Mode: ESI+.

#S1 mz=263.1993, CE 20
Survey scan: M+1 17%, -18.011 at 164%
107.047:11 109.064:10[C7H9O+] 113.060:100[C6H9O2+] 113.084:11 114.066:7 121.024:10 136.045:12 141.076:8 146.066:6 183.091:8
ID: Best ion formula, uncertain: C17H27O2+. This scan alone may not settle the call. Confidence 0.75. Retention 55 s.

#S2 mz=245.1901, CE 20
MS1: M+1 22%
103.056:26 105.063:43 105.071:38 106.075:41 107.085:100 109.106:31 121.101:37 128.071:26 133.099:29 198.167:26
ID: Best ion formula, uncertain: C17H25O+. Some main peaks are unassigned, so the spectrum may be mixed. Retention 55 s.

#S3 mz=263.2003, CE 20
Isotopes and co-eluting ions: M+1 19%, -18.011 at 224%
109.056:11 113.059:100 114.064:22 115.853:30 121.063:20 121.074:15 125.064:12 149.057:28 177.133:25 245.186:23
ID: Best ion formula, uncertain: C17H27O2+. Some main peaks are unassigned, so the spectrum may be mixed. Retention 55 s.

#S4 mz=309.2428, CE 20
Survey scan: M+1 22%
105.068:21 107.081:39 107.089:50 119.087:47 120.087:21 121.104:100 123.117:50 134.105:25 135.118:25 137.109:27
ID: Fragments with one fitting formula: 123.117 C9H15+, 107.081 C3H11N2O2+. No confident formula. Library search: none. Retention 56 s.

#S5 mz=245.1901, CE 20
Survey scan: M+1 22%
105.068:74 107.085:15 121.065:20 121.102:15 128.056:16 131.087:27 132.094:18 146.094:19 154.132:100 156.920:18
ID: Best ion formula, uncertain: C17H25O+. This scan alone may not settle the call. Some main peaks are unassigned, so the spectrum may be mixed. Retention 56 s.

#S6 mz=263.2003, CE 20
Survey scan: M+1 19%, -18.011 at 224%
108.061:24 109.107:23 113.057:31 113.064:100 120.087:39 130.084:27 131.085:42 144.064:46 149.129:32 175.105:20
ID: Best ion formula, uncertain: C17H27O2+. This scan alone may not settle the call. Some main peaks are unassigned, so the spectrum may be mixed. Retention 56 s.

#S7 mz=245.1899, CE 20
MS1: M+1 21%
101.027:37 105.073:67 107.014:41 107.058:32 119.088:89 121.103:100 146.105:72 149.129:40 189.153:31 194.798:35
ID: Best ion formula, uncertain: C17H25O+. This scan alone may not settle the call. Some main peaks are unassigned, so the spectrum may be mixed. Retention 56 s.

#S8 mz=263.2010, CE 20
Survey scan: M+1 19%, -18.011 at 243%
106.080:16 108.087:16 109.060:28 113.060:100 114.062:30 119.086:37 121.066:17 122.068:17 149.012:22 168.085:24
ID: Best ion formula, uncertain: C17H27O2+. Some main peaks are unassigned, so the spectrum may be mixed. Retention 57 s.

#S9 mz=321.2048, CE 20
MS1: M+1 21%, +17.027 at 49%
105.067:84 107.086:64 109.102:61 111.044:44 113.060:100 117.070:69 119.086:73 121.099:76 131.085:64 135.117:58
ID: Best ion formula, uncertain: C19H29O4+. Some main peaks are unassigned, so the spectrum may be mixed. Retention 57 s.

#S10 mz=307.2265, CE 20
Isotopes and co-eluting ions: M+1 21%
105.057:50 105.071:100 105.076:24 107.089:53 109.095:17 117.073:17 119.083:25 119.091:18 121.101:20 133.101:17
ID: The ion is C19H31O3+. Some main peaks are unassigned, so the spectrum may be mixed. Retention 57 s.

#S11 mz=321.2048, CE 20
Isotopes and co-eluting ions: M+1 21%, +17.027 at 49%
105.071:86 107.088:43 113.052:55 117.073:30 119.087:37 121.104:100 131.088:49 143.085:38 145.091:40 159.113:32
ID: Best ion formula, uncertain: C19H29O4+. Some main peaks are unassigned, so the spectrum may be mixed. Retention 57 s.

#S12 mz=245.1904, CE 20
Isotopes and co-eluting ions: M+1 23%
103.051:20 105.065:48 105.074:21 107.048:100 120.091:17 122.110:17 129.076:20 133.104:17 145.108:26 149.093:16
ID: Best ion formula, uncertain: C17H25O+. Some main peaks are unassigned, so the spectrum may be mixed. Retention 58 s.

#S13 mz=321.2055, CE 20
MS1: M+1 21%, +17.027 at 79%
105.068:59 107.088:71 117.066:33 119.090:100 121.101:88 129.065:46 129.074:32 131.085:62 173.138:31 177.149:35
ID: Best ion formula, uncertain: C19H29O4+. Some main peaks are unassigned, so the spectrum may be mixed. Retention 58 s.

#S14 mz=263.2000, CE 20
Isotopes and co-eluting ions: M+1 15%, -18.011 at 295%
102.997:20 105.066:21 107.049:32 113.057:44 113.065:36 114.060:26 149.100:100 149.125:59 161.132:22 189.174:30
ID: Best ion formula, uncertain: C17H27O2+. Another ion of the same compound would help confirm this. Some main peaks are unassigned, so the spectrum may be mixed. Retention 58 s.

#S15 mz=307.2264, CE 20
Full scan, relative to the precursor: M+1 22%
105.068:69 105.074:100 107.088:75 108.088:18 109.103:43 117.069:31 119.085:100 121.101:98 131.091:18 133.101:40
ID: The ion is C19H31O3+. Some main peaks are unassigned, so the spectrum may be mixed. Retention 59 s.

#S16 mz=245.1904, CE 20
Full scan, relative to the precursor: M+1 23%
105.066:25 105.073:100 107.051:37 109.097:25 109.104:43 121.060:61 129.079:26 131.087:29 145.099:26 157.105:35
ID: Best ion formula, uncertain: C17H25O+. This scan alone may not settle the call. Some main peaks are unassigned, so the spectrum may be mixed. Retention 59 s.

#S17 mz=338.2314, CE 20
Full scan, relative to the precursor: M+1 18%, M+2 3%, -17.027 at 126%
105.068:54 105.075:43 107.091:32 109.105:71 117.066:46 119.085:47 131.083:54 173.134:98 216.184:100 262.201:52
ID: Best ion formula, uncertain: C19H32NO4+. Some main peaks are unassigned, so the spectrum may be mixed. Retention 60 s.

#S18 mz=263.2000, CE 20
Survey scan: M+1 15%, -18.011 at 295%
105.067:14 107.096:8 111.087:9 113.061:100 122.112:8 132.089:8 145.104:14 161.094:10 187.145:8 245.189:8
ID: Best ion formula, uncertain: C17H27O2+. Some main peaks are unassigned, so the spectrum may be mixed. Retention 60 s.

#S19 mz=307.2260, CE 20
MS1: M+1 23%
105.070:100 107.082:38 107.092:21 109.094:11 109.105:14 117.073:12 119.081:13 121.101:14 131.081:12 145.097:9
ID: The ion is C19H31O3+. Some main peaks are unassigned, so the spectrum may be mixed. Retention 60 s.

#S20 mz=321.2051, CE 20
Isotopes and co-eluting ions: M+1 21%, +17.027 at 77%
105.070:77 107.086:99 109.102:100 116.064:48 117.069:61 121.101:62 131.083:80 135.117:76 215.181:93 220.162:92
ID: Best ion formula, uncertain: C19H29O4+. Some main peaks are unassigned, so the spectrum may be mixed. Retention 60 s.

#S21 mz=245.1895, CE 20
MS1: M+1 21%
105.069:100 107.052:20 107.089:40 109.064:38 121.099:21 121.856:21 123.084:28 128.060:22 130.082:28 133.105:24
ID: Best ion formula, uncertain: C17H25O+. Some main peaks are unassigned, so the spectrum may be mixed. Retention 61 s.

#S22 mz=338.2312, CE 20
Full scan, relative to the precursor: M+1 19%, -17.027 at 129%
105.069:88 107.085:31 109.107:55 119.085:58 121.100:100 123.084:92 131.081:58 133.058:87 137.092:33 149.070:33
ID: Best ion formula, uncertain: C19H32NO4+. Some main peaks are unassigned, so the spectrum may be mixed. Retention 61 s.

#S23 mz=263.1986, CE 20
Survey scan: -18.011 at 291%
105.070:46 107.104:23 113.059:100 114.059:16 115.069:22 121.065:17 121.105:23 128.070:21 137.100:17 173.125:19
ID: Best ion formula, uncertain: C17H27O2+. This scan alone may not settle the call. Some main peaks are unassigned, so the spectrum may be mixed. Retention 61 s.

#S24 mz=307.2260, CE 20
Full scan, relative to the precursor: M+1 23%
105.070:100[C8H9+] 107.086:69[C8H11+] 109.098:49 117.068:41 119.085:37[C9H11+] 121.098:49 121.105:19 131.086:48[C10H11+] 145.105:15 147.103:44[C7H15O3+]
ID: The ion is C19H31O3+. This scan alone may not settle the call. Confidence 0.95. Retention 61 s.

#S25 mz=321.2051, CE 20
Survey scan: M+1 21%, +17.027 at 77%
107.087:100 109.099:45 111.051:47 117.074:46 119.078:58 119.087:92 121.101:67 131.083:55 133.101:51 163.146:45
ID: Likely formula C19H28O4 ([M+H]+, ion C19H29O4+). Some main peaks are unassigned, so the spectrum may be mixed. Retention 61 s.

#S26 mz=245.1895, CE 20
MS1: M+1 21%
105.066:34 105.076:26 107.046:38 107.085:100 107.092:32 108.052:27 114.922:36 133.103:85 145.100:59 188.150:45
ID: Best ion formula, uncertain: C17H25O+. Some main peaks are unassigned, so the spectrum may be mixed. Retention 62 s.

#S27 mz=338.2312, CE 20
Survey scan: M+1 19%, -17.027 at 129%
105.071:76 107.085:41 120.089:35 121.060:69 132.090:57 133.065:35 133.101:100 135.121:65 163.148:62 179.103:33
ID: Best ion formula, uncertain: C19H32NO4+. Some main peaks are unassigned, so the spectrum may be mixed. Retention 62 s.

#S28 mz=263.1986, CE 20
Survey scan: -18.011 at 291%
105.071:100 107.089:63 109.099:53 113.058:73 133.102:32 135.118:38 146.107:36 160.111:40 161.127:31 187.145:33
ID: Best ion formula, uncertain: C17H27O2+. Another ion of the same compound would help confirm this. Some main peaks are unassigned, so the spectrum may be mixed. Retention 62 s.

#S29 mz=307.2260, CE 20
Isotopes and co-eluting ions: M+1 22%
105.070:100[C8H9+] 107.084:70 109.099:20 110.109:11 117.077:9 119.086:34[C9H11+] 121.102:25 133.100:26[C10H13+] 133.109:9 145.100:17
ID: Best ion formula, uncertain: C19H31O3+. Confidence 0.84. Retention 62 s.
Ranked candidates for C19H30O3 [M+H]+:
0.26 Oxandrolone, CC12COC(=O)CC1CCC1C2CCC2(C)C1CCC2(C)O
0.05 Androstenetriol, CC12CCC(O)CC1=CCC1C2CCC2(C)C(O)C(O)CC12
0.69 something else

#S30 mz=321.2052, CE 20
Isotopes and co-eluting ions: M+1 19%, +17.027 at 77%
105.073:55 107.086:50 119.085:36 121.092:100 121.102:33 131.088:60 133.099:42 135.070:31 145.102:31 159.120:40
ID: The ion is C19H29O4+. Some main peaks are unassigned, so the spectrum may be mixed. Retention 63 s.

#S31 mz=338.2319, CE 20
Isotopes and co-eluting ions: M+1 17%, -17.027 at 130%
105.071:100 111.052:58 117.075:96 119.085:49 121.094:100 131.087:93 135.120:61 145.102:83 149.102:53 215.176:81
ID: Best ion formula, uncertain: C19H32NO4+. Some main peaks are unassigned, so the spectrum may be mixed. Retention 63 s.

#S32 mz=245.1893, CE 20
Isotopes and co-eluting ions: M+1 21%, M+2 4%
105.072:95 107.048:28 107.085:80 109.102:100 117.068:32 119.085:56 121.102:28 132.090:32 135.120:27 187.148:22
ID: Best ion formula, uncertain: C17H25O+. Retention 63 s.

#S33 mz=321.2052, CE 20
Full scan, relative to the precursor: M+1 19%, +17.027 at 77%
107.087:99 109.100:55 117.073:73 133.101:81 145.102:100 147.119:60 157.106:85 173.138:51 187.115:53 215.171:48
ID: The ion is C19H29O4+. Some main peaks are unassigned, so the spectrum may be mixed. Retention 63 s.

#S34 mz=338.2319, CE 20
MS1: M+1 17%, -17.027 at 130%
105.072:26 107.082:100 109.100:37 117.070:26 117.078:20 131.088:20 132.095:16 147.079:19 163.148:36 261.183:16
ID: The ion is C19H32NO4+. Some main peaks are unassigned, so the spectrum may be mixed. Retention 64 s.

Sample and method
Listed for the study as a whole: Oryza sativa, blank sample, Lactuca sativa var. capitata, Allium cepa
Acquired on: Waters Xevo G2 Q-Tof
Sample: tissue: seed; organism: Persea americana
Project: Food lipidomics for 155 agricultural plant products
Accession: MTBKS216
